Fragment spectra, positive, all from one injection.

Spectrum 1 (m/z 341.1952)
91.0532 3
114.0908 15
133.1009 2
135.1165 3
139.0384 6 C7H7O3+
149.0957 2
151.0746 2
153.0901 6 C9H13O2+
167.1056 2
168.1376 2
171.0648 4
179.1062 3
195.1009 100 C11H15O3+
209.1527 81 C13H21O2+
211.1313 2
213.1267 3
225.1108 14 C12H17O4+
227.1268 31 C12H19O4+
228.1586 18
231.1372 11 C15H19O2+
235.0951 5
241.1209 3
249.1468 9 C15H21O3+ loss of C3H8O3
253.1057 2
253.1579 2
259.1320 15 C16H19O3+ loss of C2H10O3
277.1418 10 C16H21O4+ loss of C2H8O2
281.1531 5
291.1569 6 C17H23O4+ loss of CH6O2
295.1621 3
295.1900 2
296.2203 3
309.1453 3
323.1615 3
323.2542 5
341.1921 24 C18H29O6+ (precursor)
Identity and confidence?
C18H29O6+; most likely C18H28O6 as [M+H]+. No structure assigned. Estimated probability 0.86. Observed at 8.5 min.

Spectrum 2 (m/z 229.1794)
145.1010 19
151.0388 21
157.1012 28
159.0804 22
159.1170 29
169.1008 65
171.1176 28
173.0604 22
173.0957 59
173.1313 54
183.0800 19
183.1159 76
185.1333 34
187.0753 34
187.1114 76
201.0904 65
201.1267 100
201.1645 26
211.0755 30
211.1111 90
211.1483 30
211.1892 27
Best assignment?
By mass alone: 173.1313 C13H17+. No confident formula. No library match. Observed at 8.6 min.

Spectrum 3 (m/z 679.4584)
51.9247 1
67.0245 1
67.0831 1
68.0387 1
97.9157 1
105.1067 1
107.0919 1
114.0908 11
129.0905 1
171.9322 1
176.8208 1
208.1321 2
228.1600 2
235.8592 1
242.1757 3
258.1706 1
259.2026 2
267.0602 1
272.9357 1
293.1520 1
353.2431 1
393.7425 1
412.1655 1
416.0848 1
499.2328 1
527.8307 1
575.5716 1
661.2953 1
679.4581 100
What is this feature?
Best ion formula, uncertain: C33H68NaO12+. This ion alone may not settle the call. Observed at 8.6 min.

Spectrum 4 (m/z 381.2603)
171.0624 16 C6H12NaO4+
172.0658 1
173.0780 2 C6H14NaO4+
210.1848 1
381.2602 100 C20H38NaO5+ (precursor)
Which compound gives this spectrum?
Best ion formula, uncertain: C20H38NaO5+. Estimated probability 0.67. Observed at 8.7 min.

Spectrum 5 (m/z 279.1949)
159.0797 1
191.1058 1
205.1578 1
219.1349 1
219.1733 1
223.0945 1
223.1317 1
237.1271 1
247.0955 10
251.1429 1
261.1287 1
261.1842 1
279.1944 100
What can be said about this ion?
Best ion formula, uncertain: C17H27O3+. Observed at 8.7 min.

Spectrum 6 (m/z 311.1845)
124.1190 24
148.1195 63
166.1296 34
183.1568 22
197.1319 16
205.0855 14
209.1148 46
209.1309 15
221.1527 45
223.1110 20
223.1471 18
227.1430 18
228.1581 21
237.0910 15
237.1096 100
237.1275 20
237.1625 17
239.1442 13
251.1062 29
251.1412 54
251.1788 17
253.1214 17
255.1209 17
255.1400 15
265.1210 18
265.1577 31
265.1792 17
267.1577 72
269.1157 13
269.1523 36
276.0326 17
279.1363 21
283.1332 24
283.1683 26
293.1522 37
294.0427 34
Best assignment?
Best ion formula, uncertain: C17H27O5+. This ion alone may not settle the call. Observed at 8.7 min.

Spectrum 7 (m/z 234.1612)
57.0694 1
69.0694 2 C5H9+
71.0850 1
81.0693 4 C6H9+
83.0850 9 C6H11+
85.0642 1
86.0595 2 C4H8NO+
93.0693 1 C7H9+
95.0849 3 C7H11+
97.0642 3 C6H9O+
97.1006 9 C7H13+
99.0798 1
100.0751 5 C5H10NO+
107.0850 4 C8H11+
109.1007 2 C8H13+
111.0799 4 C7H11O+
111.1163 1
114.0908 6 C6H12NO+
121.1006 4 C9H13+
123.1162 2 C9H15+
125.0956 4 C8H13O+
128.1064 4 C7H14NO+
135.1163 2
137.1317 1
139.1112 2
139.1475 1 C10H19+ loss of C2H6ClNO
142.1221 3 C8H16NO+ loss of C4H9Cl
156.1377 1
156.1740 1
163.1475 24
164.1509 1
181.1580 14
182.1614 1
198.1845 19 C12H24NO+ loss of HCl
199.1879 1
234.1610 100 C12H25ClNO+ (precursor)
Annotation?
Best ion formula, uncertain: C12H25ClNO+. Estimated probability 0.79. Observed at 8.8 min.

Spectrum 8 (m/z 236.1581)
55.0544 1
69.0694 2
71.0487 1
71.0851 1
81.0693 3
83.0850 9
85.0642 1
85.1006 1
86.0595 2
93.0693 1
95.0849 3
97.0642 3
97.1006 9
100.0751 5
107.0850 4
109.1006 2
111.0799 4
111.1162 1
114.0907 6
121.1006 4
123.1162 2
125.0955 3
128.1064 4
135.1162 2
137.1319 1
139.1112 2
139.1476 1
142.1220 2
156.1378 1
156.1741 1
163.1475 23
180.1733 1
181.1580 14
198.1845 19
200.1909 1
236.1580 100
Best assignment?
Best ion formula, uncertain: C12H25ClNO+. What was isolated is the M+2 isotope of that ion. Estimated probability 0.70. Observed at 8.8 min.

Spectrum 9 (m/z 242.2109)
69.0695 11 C5H9+
71.0491 4 C4H7O+
81.0693 9 C6H9+
83.0851 10 C6H11+
95.0850 18 C7H11+
96.0800 22 C6H10N+
97.1005 18 C7H13+
109.1007 17 C8H13+
114.0543 6 C5H8NO2+
114.0907 94 C6H12NO+
116.0821 4
119.0844 5 C9H11+
123.1160 11 C9H15+
125.0963 6 C8H13O+
129.0903 25 C7H13O2+
133.1001 6 C10H13+
137.0952 4
146.1168 29 C7H16NO2+ loss of C7H12
147.1156 6 C11H15+ loss of C3H13NO2
182.1161 7
186.1355 5
189.1630 23 C14H21+ loss of 2 H2O + NH3
192.1012 5
199.1095 6
200.1136 14
207.1737 10 C14H23O+ loss of H2O + NH3
209.8843 5
210.1115 42
210.1478 9
210.1839 13 C13H24NO+ loss of CH4O
214.1293 7
224.1707 9
224.2001 100 C14H26NO+ loss of H2O
225.1847 5 C14H25O2+ loss of NH3
227.1060 7
242.2107 98 C14H28NO2+ (precursor)
Best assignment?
C14H28NO2+; most likely C14H27NO2 as [M+H]+. No structure assigned. Estimated probability 0.83. Observed at 8.8 min.
Structure candidates for C14H27NO2 [M+H]+, most likely first: 14-aminotetradec-9-enoic acid, NCCCCC=CCCCCCCCC(=O)O, p=30%; CCC=CCCCNCCCCCCC(=O)O (in silico), p=3%; something else, p=67%

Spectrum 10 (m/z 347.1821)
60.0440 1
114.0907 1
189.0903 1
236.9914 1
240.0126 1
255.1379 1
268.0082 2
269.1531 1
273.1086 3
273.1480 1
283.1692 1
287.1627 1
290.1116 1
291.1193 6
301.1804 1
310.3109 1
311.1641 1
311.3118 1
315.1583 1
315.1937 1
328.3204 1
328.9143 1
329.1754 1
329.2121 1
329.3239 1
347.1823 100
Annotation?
Best ion formula, uncertain: C18H28NaO5+. Observed at 8.9 min.

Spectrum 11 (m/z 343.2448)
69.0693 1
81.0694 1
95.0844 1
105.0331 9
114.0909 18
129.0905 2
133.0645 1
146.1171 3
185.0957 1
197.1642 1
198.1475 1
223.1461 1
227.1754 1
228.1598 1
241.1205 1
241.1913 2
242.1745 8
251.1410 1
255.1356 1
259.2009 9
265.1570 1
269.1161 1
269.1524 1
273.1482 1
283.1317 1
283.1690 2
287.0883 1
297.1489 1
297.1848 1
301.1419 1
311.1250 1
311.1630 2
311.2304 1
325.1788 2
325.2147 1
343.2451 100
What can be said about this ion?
Ion formula C17H36NaO5+; adduct and structure open. This ion alone may not settle the call. Observed at 9.1 min.

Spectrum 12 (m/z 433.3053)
114.0906 6 C6H12NO+
121.1002 1 C9H13+
123.0794 1
128.1426 1 C8H18N+
133.1001 1
145.1011 1
153.0897 1
161.0959 1
161.1308 1
163.1114 1
177.0180 9 C9H5O4+
195.1175 2
210.1848 2 C13H24NO+
219.1371 2 C14H19O2+
228.0781 4 C14H12O3+•
229.1209 1
233.1531 1
241.1547 3
248.0918 2
259.1695 1
263.9760 1
267.1385 1
273.1451 1
295.1696 1
304.1534 33 C17H22NO4+
321.1815 1
323.1642 1
330.2536 1
353.2651 1
363.0250 2
377.2419 11 C21H33N2O4+ loss of C4H8
397.1988 1
401.1902 2
401.2321 2
405.7486 1
433.3040 100 C25H41N2O4+ (precursor)
Annotation?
C25H41N2O4+; most likely C25H40N2O4 as [M+H]+. No structure assigned. Estimated probability 0.80. Observed at 9.4 min.

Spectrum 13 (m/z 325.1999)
115.0385 1
181.0488 2
191.1058 1
209.1165 48 C12H17O3+
219.1013 1
223.1309 1
237.1113 100 C13H17O4+ loss of C5H12O
251.1264 3
265.1211 1
265.1790 2
269.1374 16 C14H21O5+ loss of C4H8
293.1743 5 C17H25O4+ loss of CH4O
Identity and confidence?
C18H29O5+; most likely C18H28O5 as [M+H]+. No structure assigned. Estimated probability 0.83. Observed at 9.6 min.

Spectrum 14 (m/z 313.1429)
91.0538 100 C7H7+
111.0797 4
119.0845 4
133.1002 5 C10H13+
149.0230 60 C8H5O3+
151.1116 3
161.0952 6 C11H13O+
175.0750 2
185.0958 3
197.0950 2
211.1111 3
211.1318 7
225.1257 4
225.1621 3
239.1237 8
239.1460 6
243.1365 2
253.1210 5 C17H17O2+ loss of C2H4O2
253.1576 7
253.1948 3
255.1377 3
263.1998 3
267.1370 3
267.1707 3
267.1935 11
271.1685 5
277.2135 3
281.1524 6
281.1902 3
285.1473 3
285.1852 5
295.1685 7
295.2041 5
What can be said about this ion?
Tentatively Benzyl butyl phthalate, CCCCOC(=O)c1ccccc1C(=O)OCc1ccccc1 or a related isomer (C19H20O4, [M+H]+). Estimated probability 0.53. Observed at 9.8 min.
Structure candidates for C19H20O4 [M+H]+, most likely first: Benzyl butyl phthalate, CCCCOC(=O)c1ccccc1C(=O)OCc1ccccc1, p=53%; something else, p=47%

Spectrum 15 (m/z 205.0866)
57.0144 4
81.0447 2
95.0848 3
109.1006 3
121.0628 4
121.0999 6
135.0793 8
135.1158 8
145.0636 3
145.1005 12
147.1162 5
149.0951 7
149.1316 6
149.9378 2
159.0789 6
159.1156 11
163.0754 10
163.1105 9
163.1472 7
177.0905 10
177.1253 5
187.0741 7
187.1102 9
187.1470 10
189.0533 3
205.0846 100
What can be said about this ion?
Ion formula C12H13O3+; adduct and structure open. Observed at 9.8 min.

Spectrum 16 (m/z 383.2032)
207.0625 1 C9H12NaO4+
225.0732 1
253.0680 1
267.1198 7 C12H20NaO5+
268.1233 1
281.1354 4 C13H22NaO5+
282.1389 1
327.1408 15 C14H24NaO7+ loss of C4H8
328.1443 2
383.2032 100 C18H32NaO7+ (precursor)
Which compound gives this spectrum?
[M+Na]+ of C18H32O7, probably Tributyl citrate, CCCCOC(=O)CC(O)(CC(=O)OCCCC)C(=O)OCCCC. Likely class: Carboxylic acids and derivatives. Estimated probability 0.86. Observed at 9.8 min.
Structure candidates for C18H32O7 [M+Na]+, most likely first: Tributyl citrate, CCCCOC(=O)CC(O)(CC(=O)OCCCC)C(=O)OCCCC, p=86%; tris(2-methylpropyl) 2-hydroxypropane-1,2,3-tricarboxylate, CC(C)COC(=O)CC(O)(CC(=O)OCC(C)C)C(=O)OCC(C)C, p=6%; something else, p=8%

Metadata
Source given for the study: environmental samples
Instrument: Q Exactive
Setting: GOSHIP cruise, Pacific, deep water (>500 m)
Material: deep seawater dissolved organic matter
Title: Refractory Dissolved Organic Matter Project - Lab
Keywords: dissolved organic matter
Repository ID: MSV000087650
